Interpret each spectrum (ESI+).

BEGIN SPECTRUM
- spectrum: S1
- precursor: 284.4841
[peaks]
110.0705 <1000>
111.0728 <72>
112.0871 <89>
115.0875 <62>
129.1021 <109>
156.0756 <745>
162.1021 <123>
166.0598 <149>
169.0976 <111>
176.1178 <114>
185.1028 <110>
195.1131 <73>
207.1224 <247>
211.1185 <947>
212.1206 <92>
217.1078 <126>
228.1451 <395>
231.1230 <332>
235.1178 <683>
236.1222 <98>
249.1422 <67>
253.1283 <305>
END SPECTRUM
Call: Not annotated. Observed at 48 s.

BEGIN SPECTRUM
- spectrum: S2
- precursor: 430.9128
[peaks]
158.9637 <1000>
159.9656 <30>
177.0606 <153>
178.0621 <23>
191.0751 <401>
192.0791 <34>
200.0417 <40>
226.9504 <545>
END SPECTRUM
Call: Likely salt cluster ion: C6O6F9Na4+. Observed at 54 s.

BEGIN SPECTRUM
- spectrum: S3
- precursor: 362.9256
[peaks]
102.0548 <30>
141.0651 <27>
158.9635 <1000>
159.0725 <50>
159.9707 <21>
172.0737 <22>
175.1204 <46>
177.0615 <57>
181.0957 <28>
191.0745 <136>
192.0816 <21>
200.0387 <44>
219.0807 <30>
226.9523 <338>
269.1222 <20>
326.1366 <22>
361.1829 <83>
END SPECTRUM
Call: Likely salt cluster ion: C5HO6F6Na4+. Observed at 56 s.

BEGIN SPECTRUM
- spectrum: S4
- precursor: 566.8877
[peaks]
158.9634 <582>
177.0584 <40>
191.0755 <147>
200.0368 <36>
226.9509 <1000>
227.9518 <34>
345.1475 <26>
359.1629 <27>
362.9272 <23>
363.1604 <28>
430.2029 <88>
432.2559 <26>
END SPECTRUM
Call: Likely inorganic or metal-containing ion. This scan alone may not settle the call. Observed at 57 s.

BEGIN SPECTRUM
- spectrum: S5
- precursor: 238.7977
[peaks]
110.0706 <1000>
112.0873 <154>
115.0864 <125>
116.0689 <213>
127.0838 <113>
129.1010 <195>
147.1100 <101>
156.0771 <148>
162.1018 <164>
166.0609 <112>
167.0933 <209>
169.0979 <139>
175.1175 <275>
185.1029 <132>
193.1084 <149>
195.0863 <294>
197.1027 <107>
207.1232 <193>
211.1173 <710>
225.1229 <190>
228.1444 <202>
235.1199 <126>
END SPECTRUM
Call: Not annotated. Observed at 58 s.

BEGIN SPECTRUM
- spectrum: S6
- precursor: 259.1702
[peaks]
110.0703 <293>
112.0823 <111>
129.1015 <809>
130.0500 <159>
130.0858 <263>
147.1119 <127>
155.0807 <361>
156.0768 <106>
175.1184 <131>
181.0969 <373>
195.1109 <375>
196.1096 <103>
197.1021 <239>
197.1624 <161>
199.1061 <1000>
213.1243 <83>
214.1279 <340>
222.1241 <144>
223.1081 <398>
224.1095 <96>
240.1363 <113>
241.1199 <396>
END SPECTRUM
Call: Fragments with one fitting formula: 110.0703 C5H8N3+. Often a marker: 110.0703 (histidine immonium); isomers are possible. Observed at 59 s.

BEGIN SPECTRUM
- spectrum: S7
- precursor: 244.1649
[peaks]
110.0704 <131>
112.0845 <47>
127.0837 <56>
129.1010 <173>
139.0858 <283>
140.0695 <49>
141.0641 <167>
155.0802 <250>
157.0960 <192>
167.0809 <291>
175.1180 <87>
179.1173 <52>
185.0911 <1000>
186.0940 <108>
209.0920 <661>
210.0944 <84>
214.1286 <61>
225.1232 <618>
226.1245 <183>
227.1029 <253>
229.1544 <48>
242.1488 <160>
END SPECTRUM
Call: Neutral losses: C3H9N to 185.0911. Fragments with one fitting formula: 110.0704 C5H8N3+. Observed at 59 s.

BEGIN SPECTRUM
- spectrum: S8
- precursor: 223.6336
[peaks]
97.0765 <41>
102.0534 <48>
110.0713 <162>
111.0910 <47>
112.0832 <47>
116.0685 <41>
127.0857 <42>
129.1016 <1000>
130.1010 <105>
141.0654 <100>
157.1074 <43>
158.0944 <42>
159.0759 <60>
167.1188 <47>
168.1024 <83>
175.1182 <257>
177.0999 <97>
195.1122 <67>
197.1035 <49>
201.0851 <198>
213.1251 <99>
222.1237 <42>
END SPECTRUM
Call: Not annotated. Observed at 61 s.

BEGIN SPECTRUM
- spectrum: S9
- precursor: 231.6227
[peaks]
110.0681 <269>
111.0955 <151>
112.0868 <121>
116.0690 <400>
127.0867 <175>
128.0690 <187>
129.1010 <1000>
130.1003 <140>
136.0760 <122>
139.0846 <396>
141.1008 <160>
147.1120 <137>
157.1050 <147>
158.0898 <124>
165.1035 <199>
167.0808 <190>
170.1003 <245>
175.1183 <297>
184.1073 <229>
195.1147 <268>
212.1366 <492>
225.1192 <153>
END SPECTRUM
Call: No annotation. Observed at 62 s.

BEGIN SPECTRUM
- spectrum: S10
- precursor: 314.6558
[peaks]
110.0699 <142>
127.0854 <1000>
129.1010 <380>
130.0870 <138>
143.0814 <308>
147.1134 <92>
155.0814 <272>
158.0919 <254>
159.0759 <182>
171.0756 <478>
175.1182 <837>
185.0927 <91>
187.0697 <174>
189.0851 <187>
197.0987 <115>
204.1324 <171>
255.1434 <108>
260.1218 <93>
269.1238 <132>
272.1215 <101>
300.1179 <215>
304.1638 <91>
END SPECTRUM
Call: Not annotated. Observed at 63 s.

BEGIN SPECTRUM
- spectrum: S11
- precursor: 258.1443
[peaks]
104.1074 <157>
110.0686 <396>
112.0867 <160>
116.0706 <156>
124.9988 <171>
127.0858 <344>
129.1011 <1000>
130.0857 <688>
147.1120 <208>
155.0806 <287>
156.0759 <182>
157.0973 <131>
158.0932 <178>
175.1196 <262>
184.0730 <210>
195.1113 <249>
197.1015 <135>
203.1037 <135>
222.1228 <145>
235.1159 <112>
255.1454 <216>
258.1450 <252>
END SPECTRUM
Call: Ion C11H20N3O4+, likely [M+H]+ of C11H19N3O4; structure open. Observed at 64 s.
Peaks:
258.1450: C11H20N3O4+ (precursor)
222.1228: C11H16N3O2+ loss of 2 H2O
203.1037: C11H13N3O+•
195.1113: C10H15N2O2+ loss of CH5NO2
184.0730: C9H12O4+•
157.0973: C7H13N2O2+
156.0759: C6H10N3O2+
155.0806: C7H11N2O2+
147.1120: C6H15N2O2+
130.0857: C6H12NO2+
129.1011: C6H13N2O+
127.0858: C6H11N2O+
124.9988: C4HN2O3+
116.0706: C5H10NO2+
112.0867: C5H10N3+
104.1074: C5H14NO+

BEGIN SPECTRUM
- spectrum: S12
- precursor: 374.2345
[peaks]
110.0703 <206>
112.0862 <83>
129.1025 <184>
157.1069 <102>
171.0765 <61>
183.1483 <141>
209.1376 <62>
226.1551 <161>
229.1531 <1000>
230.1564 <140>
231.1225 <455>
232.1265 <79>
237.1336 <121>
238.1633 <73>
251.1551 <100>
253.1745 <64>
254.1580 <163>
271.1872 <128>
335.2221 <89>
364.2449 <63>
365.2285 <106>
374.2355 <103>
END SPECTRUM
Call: Fragments with one fitting formula: 129.1025 C6H13N2O+, 112.0862 C5H10N3+, 110.0703 C5H8N3+. Often a marker: 110.0703 (histidine immonium); isomers are possible. Observed at 65 s.

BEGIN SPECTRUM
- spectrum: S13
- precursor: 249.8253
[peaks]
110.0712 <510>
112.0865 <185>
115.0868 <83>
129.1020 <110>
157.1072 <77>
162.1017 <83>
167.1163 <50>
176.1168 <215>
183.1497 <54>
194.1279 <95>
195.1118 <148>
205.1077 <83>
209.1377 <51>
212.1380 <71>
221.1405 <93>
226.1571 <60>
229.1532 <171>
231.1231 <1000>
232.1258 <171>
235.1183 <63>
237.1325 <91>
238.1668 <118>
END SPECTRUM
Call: Unassigned. Observed at 66 s.

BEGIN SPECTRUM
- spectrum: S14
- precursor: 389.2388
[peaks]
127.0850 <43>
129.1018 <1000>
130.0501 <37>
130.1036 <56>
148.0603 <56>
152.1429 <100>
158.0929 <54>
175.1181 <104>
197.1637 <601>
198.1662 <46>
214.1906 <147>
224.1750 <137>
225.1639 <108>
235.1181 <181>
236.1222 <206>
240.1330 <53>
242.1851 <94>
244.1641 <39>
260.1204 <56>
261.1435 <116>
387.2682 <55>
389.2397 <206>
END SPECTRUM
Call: [M+H]+ of C17H32N4O6; a weak lead is Lys-Ile-Glu, CCC(C)C(NC(=O)C(N)CCCCN)C(=O)NC(CCC(=O)O)C(=O)O or something close to it. Observed at 71 s.
Chance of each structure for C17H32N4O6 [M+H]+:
Lys-Leu-Glu, CC(C)CC(NC(=O)C(N)CCCCN)C(=O)NC(CCC(=O)O)C(=O)O 8%
Lys-Ile-Glu, CCC(C)C(NC(=O)C(N)CCCCN)C(=O)NC(CCC(=O)O)C(=O)O 6%
not listed 86%
Peaks:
389.2397: C17H33N4O6+ (precursor)
261.1435: C11H21N2O5+
242.1851: C12H24N3O2+
240.1330: C11H18N3O3+
236.1222: C8H18N3O5+
235.1181: C10H19O6+
224.1750: C12H22N3O+
214.1906: C11H24N3O+
197.1637: C11H21N2O+
175.1181: C6H15N4O2+
152.1429: C10H18N+
148.0603: C5H10NO4+
129.1018: C6H13N2O+

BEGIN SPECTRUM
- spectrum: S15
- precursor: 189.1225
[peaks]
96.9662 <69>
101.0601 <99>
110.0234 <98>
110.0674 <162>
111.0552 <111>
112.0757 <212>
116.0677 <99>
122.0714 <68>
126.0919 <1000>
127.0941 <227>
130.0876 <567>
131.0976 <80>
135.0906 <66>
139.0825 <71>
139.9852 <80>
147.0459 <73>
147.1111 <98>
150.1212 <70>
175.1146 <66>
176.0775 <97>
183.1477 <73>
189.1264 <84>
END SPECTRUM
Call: Best ion formula, uncertain: C8H17N2O3+. Observed at 73 s.
Chance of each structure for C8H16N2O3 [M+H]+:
N-alpha-acetyllysine, CC(=O)NC(CCCCN)C(=O)O 26%
not listed 74%
Peaks:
135.0906: C8H11N2+ loss of 3 H2O
126.0919: C7H12NO+ loss of CH5NO2
112.0757: C6H10NO+ loss of C2H7NO2
111.0552: C5H7N2O+ loss of C3H10O2
101.0601: C5H9O2+ loss of C3H8N2O

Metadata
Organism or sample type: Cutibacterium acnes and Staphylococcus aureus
Acquired on: maXis
Study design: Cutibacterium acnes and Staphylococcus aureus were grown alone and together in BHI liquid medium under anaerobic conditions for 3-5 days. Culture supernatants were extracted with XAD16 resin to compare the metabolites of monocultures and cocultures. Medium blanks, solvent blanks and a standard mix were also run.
Sample metadata: treatment: coculture; material: culture supernatant XAD16 extract; strain: KPA171202 and JE2; medium: BHI liquid medium; setting: anaerobic culture; method: C18 reversed phase, ESI positive, maXis Q-TOF
Data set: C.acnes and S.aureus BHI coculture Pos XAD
